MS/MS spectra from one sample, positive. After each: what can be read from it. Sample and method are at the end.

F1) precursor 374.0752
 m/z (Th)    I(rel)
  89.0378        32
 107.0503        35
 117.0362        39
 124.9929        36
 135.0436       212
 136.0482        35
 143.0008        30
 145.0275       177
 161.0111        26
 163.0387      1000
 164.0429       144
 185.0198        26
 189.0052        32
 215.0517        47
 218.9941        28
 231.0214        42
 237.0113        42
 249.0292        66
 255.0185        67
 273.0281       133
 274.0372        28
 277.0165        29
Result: No annotation. RT = 2.2 min

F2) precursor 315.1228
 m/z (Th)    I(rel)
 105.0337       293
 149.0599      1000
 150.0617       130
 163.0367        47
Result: Assigned ions: 149.0599 C9H9O2+, 105.0337 C7H5O+. [M+H]+ of C18H18O5; best candidate, uncertain: Diethylene glycol dibenzoate, O=C(OCCOCCOC(=O)c1ccccc1)c1ccccc1. (p = 0.69). RT = 2.2 min.
Possible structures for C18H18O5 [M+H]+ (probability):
- Diethylene glycol dibenzoate, O=C(OCCOCCOC(=O)c1ccccc1)c1ccccc1 (0.69)
- not listed (0.31)

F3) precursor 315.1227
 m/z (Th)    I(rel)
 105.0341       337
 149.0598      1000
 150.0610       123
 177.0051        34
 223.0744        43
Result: Assigned ions: 149.0598 C9H9O2+, 105.0341 C7H5O+. [M+H]+ of C18H18O5; best candidate, uncertain: Diethylene glycol dibenzoate, O=C(OCCOCCOC(=O)c1ccccc1)c1ccccc1. (p = 0.69). RT = 3.4 min.
Possible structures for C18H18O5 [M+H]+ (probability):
- Diethylene glycol dibenzoate, O=C(OCCOCCOC(=O)c1ccccc1)c1ccccc1 (0.69)
- not listed (0.31)

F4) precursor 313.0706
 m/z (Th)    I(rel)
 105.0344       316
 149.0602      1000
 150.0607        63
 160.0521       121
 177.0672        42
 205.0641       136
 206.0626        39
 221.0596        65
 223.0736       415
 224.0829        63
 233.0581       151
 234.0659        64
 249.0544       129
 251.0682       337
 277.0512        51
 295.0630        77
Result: Neutral losses: CH2O2 + H2O to 249.0544. Ion formula probably C17H13O6+. May be an in-source fragment. (p = 0.83). RT = 3.5 min

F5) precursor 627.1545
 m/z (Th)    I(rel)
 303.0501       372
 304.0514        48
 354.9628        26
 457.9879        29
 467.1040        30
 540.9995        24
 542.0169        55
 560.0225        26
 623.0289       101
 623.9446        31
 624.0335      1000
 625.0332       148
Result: Ion formula probably C27H31O17+. Much of the strong signal is not assigned to this ion. RT = 3.6 min

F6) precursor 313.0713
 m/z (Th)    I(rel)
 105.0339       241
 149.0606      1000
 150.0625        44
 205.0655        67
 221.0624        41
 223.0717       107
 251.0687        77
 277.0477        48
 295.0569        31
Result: Not annotated. RT = 3.6 min

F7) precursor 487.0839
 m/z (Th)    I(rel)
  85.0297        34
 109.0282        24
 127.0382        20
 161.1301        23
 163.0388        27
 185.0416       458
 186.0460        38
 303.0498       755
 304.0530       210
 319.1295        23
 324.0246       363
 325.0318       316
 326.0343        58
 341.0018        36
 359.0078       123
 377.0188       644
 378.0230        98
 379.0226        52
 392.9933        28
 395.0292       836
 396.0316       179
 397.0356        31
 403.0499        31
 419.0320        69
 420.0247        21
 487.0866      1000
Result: Neutral losses: C6H10O5 to 325.0318. Peaks explained: 325.0318 C15H10NaO7+, 303.0498 C15H11O7+, 185.0416 C6H10NaO5+. The ion is C21H20NaO12+. RT = 3.8 min

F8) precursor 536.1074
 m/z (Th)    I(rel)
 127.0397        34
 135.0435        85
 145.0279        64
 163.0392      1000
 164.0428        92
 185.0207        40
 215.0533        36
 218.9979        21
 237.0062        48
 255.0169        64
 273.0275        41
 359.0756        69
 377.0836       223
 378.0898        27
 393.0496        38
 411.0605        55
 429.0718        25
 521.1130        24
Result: Tentative formulas, best first: C27H19N3NaO8+, score 0.12. RT = 4.0 min

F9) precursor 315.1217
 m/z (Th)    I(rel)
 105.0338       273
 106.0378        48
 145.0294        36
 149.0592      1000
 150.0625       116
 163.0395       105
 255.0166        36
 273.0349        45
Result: Fragments: 163.0395 C9H7O3+, 149.0592 C9H9O2+, 105.0338 C7H5O+. [M+H]+ of C18H18O5; best candidate, uncertain: Diethylene glycol dibenzoate, O=C(OCCOCCOC(=O)c1ccccc1)c1ccccc1. (p = 0.68). RT = 4.1 min.
Possible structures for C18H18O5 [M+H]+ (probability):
- Diethylene glycol dibenzoate, O=C(OCCOCCOC(=O)c1ccccc1)c1ccccc1 (0.68)
- not listed (0.32)

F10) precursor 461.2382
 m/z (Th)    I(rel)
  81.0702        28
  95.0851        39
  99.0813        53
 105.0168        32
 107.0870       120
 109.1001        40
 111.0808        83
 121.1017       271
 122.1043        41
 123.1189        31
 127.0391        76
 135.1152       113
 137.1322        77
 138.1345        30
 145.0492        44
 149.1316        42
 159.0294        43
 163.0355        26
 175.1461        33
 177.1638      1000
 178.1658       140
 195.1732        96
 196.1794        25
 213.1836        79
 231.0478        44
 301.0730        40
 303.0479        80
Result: Ion formula probably C22H37O10+. This ion alone may not settle the call. (p = 0.69). RT = 4.2 min

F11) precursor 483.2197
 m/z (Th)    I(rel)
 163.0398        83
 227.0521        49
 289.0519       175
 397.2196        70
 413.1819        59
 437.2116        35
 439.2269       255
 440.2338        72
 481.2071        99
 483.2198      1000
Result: Neutral losses: C3H2O3 to 397.2196. Ion formula probably C22H36NaO10+. A better scan would help confirm this. RT = 4.2 min

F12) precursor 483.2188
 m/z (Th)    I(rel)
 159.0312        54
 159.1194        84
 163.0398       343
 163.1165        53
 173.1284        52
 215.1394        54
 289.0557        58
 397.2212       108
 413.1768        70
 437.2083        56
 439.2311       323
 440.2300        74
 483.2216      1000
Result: Ion C22H36NaO10+, likely [M+Na]+ of C22H36O10; structure open. A better scan would help confirm this. (p = 0.74). RT = 4.3 min

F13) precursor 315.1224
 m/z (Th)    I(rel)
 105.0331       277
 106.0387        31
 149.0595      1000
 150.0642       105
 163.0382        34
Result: Peaks explained: 149.0595 C9H9O2+, 105.0331 C7H5O+. [M+H]+ of C18H18O5; best candidate, uncertain: Diethylene glycol dibenzoate, O=C(OCCOCCOC(=O)c1ccccc1)c1ccccc1. (p = 0.69). RT = 4.3 min.
Possible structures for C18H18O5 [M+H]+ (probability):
- Diethylene glycol dibenzoate, O=C(OCCOCCOC(=O)c1ccccc1)c1ccccc1 (0.69)
- not listed (0.31)

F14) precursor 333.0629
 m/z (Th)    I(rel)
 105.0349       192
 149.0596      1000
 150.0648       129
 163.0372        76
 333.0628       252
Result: Likely Sulfadimethoxine, COc1cc(NS(=O)(=O)c2ccc(N)cc2)nc(OC)n1 (C12H14N4O4S, [M+Na]+). Class: Benzene and substituted derivatives. This ion alone may not settle the call. (p = 0.74). RT = 4.4 min

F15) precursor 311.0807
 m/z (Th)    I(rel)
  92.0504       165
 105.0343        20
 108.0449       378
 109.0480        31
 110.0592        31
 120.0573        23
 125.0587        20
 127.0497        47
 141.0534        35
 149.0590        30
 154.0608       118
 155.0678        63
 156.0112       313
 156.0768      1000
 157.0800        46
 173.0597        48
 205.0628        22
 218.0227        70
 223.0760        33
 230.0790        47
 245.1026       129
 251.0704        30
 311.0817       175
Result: Likely Sulfadimethoxine, COc1cc(NS(=O)(=O)c2ccc(N)cc2)nc(OC)n1 (C12H14N4O4S, [M+H]+). Class: Benzene and substituted derivatives. (p = 0.79). RT = 4.4 min.
Possible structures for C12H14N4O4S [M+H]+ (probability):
- Sulfadimethoxine, COc1cc(NS(=O)(=O)c2ccc(N)cc2)nc(OC)n1 (0.79)
- sulphamoprine, COc1cc(OC)nc(NS(=O)(=O)c2ccc(N)cc2)n1 (0.09)
- Sulfadoxine, COc1ncnc(NS(=O)(=O)c2ccc(N)cc2)c1OC (0.05)
- not listed (0.07)

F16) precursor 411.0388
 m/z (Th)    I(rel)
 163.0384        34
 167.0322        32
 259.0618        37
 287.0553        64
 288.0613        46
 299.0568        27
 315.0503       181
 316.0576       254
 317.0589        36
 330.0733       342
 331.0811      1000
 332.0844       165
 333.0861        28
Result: Neutral losses: SO3 to 331.0811. Assigned ions: 331.0811 C17H15O7+, 315.0503 C16H11O7+. [M+H]+ of C17H14O10S; a weak lead is Rhamnazin 3-O-sulfate, COc1cc(O)c2c(=O)c(OS(=O)(=O)O)c(-c3ccc(O)c(OC)c3)oc2c1 or something close to it. Class: Flavonoids. (p = 0.51). RT = 4.7 min

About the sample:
Source given for the study: food metagenome
Acquired on: maXis
Food category: food_source_plant
Extract: ethanol-water (19:1)
Setting: solid material, frozen
Method: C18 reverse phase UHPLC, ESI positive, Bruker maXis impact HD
Data set: GFOP - Food - Beverage - Data set 1
MassIVE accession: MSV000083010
